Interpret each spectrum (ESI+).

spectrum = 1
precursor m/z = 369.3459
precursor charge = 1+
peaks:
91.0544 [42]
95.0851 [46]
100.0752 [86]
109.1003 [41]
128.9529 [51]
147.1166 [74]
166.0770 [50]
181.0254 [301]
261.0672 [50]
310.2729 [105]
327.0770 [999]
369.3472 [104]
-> Precursor loses C3H9N to 310.2729. Small ions: 147.1166 C11H15+. Observed at 12.5 min.

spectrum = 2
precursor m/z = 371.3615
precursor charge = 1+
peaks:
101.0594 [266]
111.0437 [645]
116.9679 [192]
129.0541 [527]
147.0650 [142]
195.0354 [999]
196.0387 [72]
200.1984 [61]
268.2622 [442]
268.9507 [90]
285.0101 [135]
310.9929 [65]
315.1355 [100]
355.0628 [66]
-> Ion formula probably C22H47N2O2+. Much of the strong signal is not assigned to this ion. Observed at 12.5 min.

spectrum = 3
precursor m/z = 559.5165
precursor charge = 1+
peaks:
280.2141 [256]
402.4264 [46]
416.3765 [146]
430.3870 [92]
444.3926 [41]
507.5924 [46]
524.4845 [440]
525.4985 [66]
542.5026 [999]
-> Ion formula probably C36H67N2O2+. This scan alone may not settle the call. Much of the strong signal is not assigned to this ion. Observed at 12.7 min.

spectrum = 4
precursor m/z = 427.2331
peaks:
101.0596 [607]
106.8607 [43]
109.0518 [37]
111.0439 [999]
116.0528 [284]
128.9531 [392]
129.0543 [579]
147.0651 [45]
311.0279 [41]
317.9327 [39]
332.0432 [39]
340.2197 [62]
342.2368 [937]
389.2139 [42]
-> Small ions: 129.0543 C6H9O3+, 111.0439 C6H7O2+, 101.0596 C5H9O2+. Observed at 12.7 min.

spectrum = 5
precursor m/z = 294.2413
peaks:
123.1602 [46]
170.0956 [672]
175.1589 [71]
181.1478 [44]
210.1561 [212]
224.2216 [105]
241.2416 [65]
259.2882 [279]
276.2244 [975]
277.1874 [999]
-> Ion formula probably C18H32NO2+. This scan alone may not settle the call. Much of the strong signal is not assigned to this ion. Observed at 12.8 min.

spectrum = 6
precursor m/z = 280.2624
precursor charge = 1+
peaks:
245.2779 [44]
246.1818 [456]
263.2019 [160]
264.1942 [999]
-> The ion is C18H34NO+. This scan alone may not settle the call. Much of the strong signal is not assigned to this ion. Observed at 12.9 min.

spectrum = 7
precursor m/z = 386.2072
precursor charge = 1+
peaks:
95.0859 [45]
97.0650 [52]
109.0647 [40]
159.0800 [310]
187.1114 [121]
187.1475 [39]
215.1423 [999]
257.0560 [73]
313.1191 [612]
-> Candidate ion formulas, none certain: C19H33NO5P+ 0.68; C21H28N3O4+ 0.10. Top candidate: [M+H]+ of C19H32NO5P. Assuming C19H33NO5P+: fragments: 313.1191 C15H22O5P+, 257.0560 C11H14O5P+, 215.1423 C15H19O+, 187.1114 C13H15O+, 159.0800 C11H11O+, 109.0647 C7H9O+, 97.0650 C6H9O+, 95.0859 C7H11+. Observed at 13.0 min.

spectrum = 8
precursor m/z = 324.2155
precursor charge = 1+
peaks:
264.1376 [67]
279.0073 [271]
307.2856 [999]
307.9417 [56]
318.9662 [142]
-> The ion is C18H30NO4+. Observed at 13.1 min.

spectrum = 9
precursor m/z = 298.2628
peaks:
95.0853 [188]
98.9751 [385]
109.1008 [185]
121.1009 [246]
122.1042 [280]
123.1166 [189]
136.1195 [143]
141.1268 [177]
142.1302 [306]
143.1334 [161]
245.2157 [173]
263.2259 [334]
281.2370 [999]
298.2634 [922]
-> Precursor loses NH3 to 281.2370, H2O + NH3 to 263.2259. Small ions: 95.0853 C7H11+. Observed at 13.1 min.

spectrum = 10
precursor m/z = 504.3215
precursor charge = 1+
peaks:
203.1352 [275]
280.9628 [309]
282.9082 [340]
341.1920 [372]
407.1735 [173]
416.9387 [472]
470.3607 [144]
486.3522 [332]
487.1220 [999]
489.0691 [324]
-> Ion formula probably C29H47NO4P+. This scan alone may not settle the call. Much of the strong signal is not assigned to this ion. Observed at 13.3 min.

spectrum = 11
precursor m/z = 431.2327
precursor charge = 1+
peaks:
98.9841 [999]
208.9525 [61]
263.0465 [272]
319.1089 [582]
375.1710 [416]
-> Candidate ion formulas, none certain: C25H36O4P+ 0.35. Precursor loses C4H8 to 375.1710. Observed at 13.4 min.

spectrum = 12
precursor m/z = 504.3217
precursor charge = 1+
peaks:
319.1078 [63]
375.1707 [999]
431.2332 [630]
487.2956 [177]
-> Ion formula probably C29H47NO4P+. Observed at 13.5 min.
Annotated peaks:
319.1078: C17H20O4P+
375.1707: C21H28O4P+
431.2332: C25H36O4P+ (loss of C4H11N)
487.2956: C29H44O4P+ (loss of NH3)
Chance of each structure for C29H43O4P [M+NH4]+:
CC(C)(C)c1cc2c(c(C(C)(C)C)c1)OP(=O)(O)Oc1c(cc(C(C)(C)C)cc1C(C)(C)C)C2 0.47
other 0.53

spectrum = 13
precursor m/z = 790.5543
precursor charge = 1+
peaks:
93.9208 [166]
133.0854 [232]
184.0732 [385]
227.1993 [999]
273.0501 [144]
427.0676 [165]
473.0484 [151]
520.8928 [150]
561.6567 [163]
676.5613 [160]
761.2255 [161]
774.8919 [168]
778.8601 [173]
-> Ion formula probably C42H81NO10P+. Observed at 13.6 min.
Annotated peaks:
184.0732: C5H15NO4P+
227.1993: C14H27O2+
676.5613: C38H79NO6P+

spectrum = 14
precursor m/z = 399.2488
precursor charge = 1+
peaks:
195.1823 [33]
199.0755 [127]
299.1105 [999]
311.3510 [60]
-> Ion formula probably C18H40O7P+. Much of the strong signal is not assigned to this ion. Observed at 13.7 min.

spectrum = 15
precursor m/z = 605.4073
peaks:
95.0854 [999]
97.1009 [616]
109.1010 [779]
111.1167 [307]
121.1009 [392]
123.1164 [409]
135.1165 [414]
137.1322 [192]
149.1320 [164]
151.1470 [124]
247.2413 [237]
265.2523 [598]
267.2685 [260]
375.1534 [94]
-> Candidate ion formulas, none certain: C41H53N2O2+ 0.71. Top candidate: [M+H]+ of C41H52N2O2. Assuming C41H53N2O2+: assigned ions: 267.2685 C18H35O+, 265.2523 C18H33O+, 247.2413 C18H31+, 151.1470 C11H19+, 149.1320 C11H17+, 137.1322 C10H17+, 135.1165 C10H15+, 123.1164 C9H15+, 121.1009 C9H13+, 111.1167 C8H15+, 109.1010 C8H13+, 97.1009 C7H13+, 95.0854 C7H11+. Observed at 13.7 min.

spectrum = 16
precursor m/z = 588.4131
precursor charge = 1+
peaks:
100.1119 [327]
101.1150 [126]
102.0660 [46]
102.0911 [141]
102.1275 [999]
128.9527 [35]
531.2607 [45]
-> Candidate ion formulas, none certain: C37H54N3O3+ 0.10. Small ions: 102.1275 C6H16N+, 102.0911 C5H12NO+, 100.1119 C6H14N+. Observed at 13.9 min.

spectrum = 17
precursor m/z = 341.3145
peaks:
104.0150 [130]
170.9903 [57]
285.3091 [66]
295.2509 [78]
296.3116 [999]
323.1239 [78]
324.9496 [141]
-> Ion formula probably C20H41N2O2+. This scan alone may not settle the call. Much of the strong signal is not assigned to this ion. Observed at 13.9 min.

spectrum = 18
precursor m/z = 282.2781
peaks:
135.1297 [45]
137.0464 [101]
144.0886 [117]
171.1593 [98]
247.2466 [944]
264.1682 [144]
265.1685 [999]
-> Ion formula probably C18H36NO+. Much of the strong signal is not assigned to this ion. Observed at 14.0 min.

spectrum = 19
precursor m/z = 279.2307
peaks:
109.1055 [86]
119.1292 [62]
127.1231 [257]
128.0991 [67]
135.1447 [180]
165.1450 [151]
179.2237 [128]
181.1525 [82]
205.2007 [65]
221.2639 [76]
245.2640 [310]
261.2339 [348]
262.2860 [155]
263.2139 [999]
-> The ion is C18H31O2+. This scan alone may not settle the call. Much of the strong signal is not assigned to this ion. Observed at 14.0 min.

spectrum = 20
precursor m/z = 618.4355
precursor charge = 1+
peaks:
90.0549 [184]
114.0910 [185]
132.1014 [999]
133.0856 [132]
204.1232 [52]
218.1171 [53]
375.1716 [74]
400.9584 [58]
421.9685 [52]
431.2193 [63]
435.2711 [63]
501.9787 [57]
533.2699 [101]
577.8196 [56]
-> Small ions: 133.0856 C6H13O3+, 114.0910 C6H12NO+, 90.0549 C3H8NO2+. Observed at 14.3 min.

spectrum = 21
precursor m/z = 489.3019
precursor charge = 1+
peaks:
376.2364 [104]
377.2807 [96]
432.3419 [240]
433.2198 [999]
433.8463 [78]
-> Ion formula probably C29H44O4P+. The selected precursor is its M+2 isotope peak. Observed at 14.5 min.

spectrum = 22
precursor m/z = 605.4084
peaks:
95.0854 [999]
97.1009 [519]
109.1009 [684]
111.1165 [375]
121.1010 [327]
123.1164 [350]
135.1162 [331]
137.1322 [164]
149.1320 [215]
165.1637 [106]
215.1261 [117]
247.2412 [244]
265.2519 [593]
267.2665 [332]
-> Small ions: 165.1637 C12H21+, 149.1320 C11H17+, 137.1322 C10H17+, 135.1162 C10H15+, 123.1164 C9H15+, 121.1010 C9H13+, 111.1165 C8H15+, 109.1009 C8H13+, 97.1009 C7H13+, 95.0854 C7H11+. Observed at 14.9 min.

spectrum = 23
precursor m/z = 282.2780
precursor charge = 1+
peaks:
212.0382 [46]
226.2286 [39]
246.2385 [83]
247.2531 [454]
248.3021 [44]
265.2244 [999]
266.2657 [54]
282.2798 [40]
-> Ion formula probably C18H36NO+. Much of the strong signal is not assigned to this ion. Observed at 15.0 min.

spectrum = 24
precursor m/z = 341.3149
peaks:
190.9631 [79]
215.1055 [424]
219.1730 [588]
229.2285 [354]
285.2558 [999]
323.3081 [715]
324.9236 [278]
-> Ion formula probably C20H41N2O2+. Observed at 15.0 min.

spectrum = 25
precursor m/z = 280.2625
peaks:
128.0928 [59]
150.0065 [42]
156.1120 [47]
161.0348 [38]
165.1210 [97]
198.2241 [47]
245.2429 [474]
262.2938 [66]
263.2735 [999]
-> The ion is C18H34NO+. This scan alone may not settle the call. Much of the strong signal is not assigned to this ion. Observed at 15.2 min.

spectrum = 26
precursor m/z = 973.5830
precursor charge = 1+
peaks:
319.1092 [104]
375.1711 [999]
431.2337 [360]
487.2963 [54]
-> Ion formula probably C58H87O8P2+. Observed at 15.5 min.
Annotated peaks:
319.1092: C17H20O4P+
375.1711: C21H28O4P+
431.2337: C25H36O4P+
Chance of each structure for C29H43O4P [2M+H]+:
CC(C)(C)c1cc2c(c(C(C)(C)C)c1)OP(=O)(O)Oc1c(cc(C(C)(C)C)cc1C(C)(C)C)C2 0.30
other 0.70

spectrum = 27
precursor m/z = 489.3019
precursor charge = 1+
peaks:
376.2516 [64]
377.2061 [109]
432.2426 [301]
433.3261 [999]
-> Ion formula probably C29H44O4P+. The selected precursor is its M+2 isotope peak. Observed at 15.5 min.

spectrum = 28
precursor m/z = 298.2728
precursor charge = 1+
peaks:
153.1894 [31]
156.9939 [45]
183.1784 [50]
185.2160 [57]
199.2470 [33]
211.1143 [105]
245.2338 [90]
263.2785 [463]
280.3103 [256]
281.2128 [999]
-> Ion formula probably C18H36NO2+. Much of the strong signal is not assigned to this ion. Observed at 15.6 min.

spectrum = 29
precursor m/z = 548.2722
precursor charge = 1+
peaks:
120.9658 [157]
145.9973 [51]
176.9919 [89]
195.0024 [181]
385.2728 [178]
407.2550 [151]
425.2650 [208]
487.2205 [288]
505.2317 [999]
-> Probably LPE 22:6, C27H44NO7P, as [M+Na]+. Observed at 15.8 min.
Annotated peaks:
145.9973: C2H6NNaO3P+
176.9919: C3H7NaO5P+
195.0024: C3H9NaO6P+
385.2728: C25H37O3+
487.2205: C25H37NaO6P+ (loss of C2H7NO)
505.2317: C25H39NaO7P+ (loss of C2H5N)

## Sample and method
Organism or sample type: Mus musculus
Acquired on: LTQ Orbitrap Velos
Sample metadata: strain: C57BL/6J; method: LC-MS/MS lipidomics, positive mode, C18 150 mm; time: 4 days; extract: MPLEx chloroform/methanol, lipid phase; material: brain cortex; treatment: wild-type West Nile virus
Project: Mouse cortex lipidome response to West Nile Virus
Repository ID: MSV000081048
